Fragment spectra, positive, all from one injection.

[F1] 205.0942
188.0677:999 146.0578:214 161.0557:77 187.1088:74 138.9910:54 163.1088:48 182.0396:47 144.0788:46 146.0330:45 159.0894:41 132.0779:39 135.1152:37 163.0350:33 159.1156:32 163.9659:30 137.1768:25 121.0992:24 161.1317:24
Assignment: Candidate ion formulas, none certain: C9H12F3N2+, score 0.24. Mass differences fit NH3 to 188.0677. RT 239 s.

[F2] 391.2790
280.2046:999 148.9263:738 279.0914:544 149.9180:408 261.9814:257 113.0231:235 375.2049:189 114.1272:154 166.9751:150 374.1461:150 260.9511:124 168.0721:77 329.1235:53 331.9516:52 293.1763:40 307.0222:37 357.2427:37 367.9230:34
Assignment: Small ions: 114.1272 C7H16N+, 113.0231 C5H5O3+. RT 322 s.

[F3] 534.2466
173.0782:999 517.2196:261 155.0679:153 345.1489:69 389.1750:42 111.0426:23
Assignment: Candidate ion formulas, none certain: C29H37NNaO7+, score 0.56. Top candidate: [M+Na]+ of C29H37NO7. If C29H37NNaO7+: main product ions: 517.2196 C29H34NaO7+, 389.1750 C25H25O4+, 345.1489 C23H21O3+, 173.0782 C6H14NaO4+, 155.0679 C6H12NaO3+. Mass differences fit NH3 to 517.2196. RT 359 s.

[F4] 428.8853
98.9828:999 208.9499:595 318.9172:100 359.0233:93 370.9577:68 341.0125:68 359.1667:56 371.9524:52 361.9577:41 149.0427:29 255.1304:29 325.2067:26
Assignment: Reads as inorganic or metal-containing ion. RT 473 s.

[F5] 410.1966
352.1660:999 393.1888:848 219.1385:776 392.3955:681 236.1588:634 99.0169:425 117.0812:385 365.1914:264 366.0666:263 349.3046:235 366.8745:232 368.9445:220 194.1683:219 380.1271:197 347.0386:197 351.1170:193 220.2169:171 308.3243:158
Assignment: Best ion formula, uncertain: C24H28NO5+. Much of the strong signal is not assigned to this ion. RT 523 s.

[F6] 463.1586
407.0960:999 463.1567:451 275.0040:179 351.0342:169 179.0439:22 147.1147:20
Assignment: Candidate ion formulas, none certain: C21H28NaO10+, score 0.10. Mass differences fit C4H8 to 407.0960. RT 564 s.

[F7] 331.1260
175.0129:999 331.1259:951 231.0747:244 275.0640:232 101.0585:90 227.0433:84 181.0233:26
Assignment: Candidate ion formulas, none certain: C10H24N2O8P+, score 0.12. Mass differences fit C4H8 to 275.0640. RT 579 s.

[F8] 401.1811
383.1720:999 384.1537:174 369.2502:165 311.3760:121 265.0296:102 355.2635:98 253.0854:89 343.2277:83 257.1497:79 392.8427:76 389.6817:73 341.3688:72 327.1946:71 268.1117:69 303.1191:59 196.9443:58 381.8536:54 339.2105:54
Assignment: Candidate ion formulas, none certain: C20H25N4O5+, score 0.47. Mass differences fit NH3 to 384.1537, H2O to 383.1720. RT 588 s.

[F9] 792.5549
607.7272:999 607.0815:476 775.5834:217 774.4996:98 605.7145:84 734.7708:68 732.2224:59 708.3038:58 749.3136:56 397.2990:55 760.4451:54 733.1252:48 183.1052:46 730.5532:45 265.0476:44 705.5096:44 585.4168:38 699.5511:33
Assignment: Best ion formula, uncertain: C45H79NO8P+. Much of the strong signal is not assigned to this ion. RT 629 s.

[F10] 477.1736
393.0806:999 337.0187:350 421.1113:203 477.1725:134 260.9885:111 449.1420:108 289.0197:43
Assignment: Candidate ion formulas, none certain: C24H29O10+, score 0.30. Mass differences fit C2H4 to 449.1420, C4H8 to 421.1113. RT 649 s.

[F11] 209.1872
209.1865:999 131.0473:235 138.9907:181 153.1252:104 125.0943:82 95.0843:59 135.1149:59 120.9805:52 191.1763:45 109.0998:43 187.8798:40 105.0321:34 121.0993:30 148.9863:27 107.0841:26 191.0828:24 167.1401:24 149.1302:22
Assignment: Mass differences fit H2O to 191.1763, C3H6 to 167.1401, C4H8 to 153.1252. RT 654 s.

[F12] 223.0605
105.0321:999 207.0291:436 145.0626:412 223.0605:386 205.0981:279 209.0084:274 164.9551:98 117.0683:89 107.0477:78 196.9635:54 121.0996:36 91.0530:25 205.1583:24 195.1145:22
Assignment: Candidate ion formulas, none certain: C12H7N4O+, score 0.11. RT 747 s.

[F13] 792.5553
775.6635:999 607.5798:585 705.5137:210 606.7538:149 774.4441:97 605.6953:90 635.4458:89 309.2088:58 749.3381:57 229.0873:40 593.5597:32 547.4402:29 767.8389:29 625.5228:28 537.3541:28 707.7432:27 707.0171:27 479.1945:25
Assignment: Best ion formula, uncertain: C45H79NO8P+. Much of the strong signal is not assigned to this ion. RT 765 s.

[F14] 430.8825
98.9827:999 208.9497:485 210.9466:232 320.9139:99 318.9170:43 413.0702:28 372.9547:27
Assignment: Reads as inorganic or metal-containing ion. RT 766 s.

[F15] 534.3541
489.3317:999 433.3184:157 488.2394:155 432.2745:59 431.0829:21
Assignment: Candidate ion formulas, none certain: C25H54NNaO7P+, score 0.20. Mass differences fit CH3NO to 489.3317. RT 833 s.

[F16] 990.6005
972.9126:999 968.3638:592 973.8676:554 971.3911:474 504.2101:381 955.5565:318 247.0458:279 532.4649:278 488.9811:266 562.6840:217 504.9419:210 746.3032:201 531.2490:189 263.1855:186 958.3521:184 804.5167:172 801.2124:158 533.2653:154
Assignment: Best ion formula, uncertain: C54H85N3NaO12+. This ion alone may not settle the call. Much of the strong signal is not assigned to this ion. RT 879 s.

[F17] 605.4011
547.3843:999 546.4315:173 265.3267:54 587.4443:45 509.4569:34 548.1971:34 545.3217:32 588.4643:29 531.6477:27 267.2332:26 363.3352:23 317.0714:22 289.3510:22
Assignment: Candidate ion formulas, none certain: C30H57N2O10+, score 0.10. RT 928 s.

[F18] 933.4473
447.1166:999 487.3856:415 391.1992:268 375.2516:172 431.3370:165[C24H47O6+] 873.4196:96[C44H66NaO16+] 915.4069:74 889.5557:69 901.7123:43 890.6250:42 865.6799:39 335.1187:32 897.7764:29 531.3199:29 566.3572:25 703.7308:24 877.7883:23 567.3331:23
Assignment: Best ion formula, uncertain: C46H70NaO18+. RT 975 s.

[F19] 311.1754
207.0793:999[C15H11O+] 233.0818:614 181.0236:282 293.1508:99 205.0543:86 105.1138:62 219.0835:59 131.0607:46[C8H7N2+] 167.1382:39 117.0506:29 195.1404:25 193.1233:24
Assignment: Best ion formula, uncertain: C19H23N2O2+. RT 988 s.

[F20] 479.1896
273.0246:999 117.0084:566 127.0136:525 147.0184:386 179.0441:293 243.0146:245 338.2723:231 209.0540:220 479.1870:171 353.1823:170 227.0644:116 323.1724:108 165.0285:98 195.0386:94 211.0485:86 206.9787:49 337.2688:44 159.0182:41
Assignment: Likely calcium adduct ion: CaC18H35N2O10+. RT 996 s.

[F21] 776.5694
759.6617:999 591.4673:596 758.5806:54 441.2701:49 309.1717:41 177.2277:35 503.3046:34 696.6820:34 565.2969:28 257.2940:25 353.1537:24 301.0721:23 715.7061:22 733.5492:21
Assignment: Best ion formula, uncertain: C38H82NO14+. A better scan would help confirm this. Much of the strong signal is not assigned to this ion. RT 1014 s.

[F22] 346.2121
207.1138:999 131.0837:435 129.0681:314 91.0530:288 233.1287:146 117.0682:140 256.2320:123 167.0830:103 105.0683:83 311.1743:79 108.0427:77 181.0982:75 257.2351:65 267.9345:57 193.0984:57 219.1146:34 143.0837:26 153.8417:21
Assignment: Best ion formula, uncertain: C19H28N3O3+. RT 1034 s.

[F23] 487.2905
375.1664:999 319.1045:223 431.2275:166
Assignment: Candidate ion formulas, none certain: C26H47O4S2+, score 0.15. Mass differences fit C4H8 to 431.2275. RT 1098 s.

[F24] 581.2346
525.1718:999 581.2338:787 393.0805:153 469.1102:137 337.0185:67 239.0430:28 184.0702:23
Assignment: Candidate ion formulas, none certain: C27H37N2O12+, score 0.23. Mass differences fit C4H8 to 525.1718. RT 1104 s.

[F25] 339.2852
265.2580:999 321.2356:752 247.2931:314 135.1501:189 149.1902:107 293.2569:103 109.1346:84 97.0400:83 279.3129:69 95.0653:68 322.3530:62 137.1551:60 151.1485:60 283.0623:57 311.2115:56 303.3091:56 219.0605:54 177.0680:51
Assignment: Small ions: 151.1485 C11H19+, 97.0400 C4H5N2O+. RT 1204 s.

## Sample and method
Sample origin: Homo sapiens
Mass spectrometer: LTQ Orbitrap Velos
Preparation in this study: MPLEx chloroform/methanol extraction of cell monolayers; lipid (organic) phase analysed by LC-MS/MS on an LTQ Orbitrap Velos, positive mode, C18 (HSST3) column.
This injection: method: lipidomics LC-MS/MS, positive mode, C18 column, LTQ Orbitrap Velos; extract: MPLEx chloroform/methanol, organic phase (lipids); treatment: pandemic H1N1 influenza virus (Cal04); material: cultured lung cells, lipid extract; time: 48 h; strain: Calu-3
Title: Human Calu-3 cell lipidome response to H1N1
